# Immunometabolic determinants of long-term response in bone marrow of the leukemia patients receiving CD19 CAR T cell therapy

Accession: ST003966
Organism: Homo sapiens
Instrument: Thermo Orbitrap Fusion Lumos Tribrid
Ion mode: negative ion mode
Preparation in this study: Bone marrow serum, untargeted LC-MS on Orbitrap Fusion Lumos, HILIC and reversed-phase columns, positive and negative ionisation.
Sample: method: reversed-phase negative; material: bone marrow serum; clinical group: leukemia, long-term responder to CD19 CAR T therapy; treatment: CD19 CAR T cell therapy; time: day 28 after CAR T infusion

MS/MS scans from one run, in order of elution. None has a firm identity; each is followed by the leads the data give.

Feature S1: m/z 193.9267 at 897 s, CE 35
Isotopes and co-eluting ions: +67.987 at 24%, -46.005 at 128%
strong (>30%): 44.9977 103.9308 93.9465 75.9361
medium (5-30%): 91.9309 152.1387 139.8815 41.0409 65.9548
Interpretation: Likely inorganic or metal-containing ion. Estimated probability 0.80.

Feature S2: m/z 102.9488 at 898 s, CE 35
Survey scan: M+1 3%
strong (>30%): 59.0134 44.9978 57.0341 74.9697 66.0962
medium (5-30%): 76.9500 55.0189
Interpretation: Not annotated.

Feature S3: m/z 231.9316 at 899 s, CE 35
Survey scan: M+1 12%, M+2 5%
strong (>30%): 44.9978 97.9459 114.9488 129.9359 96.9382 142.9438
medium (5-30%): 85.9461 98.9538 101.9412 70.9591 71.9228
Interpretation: Likely inorganic or metal-containing ion. Estimated probability 0.80.

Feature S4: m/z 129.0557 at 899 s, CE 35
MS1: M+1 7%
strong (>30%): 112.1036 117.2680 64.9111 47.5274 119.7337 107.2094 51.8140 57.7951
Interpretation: Ion formula C6H9O3-; adduct and structure open. This scan alone may not settle the call. Some main peaks are unassigned, so the spectrum may be mixed.
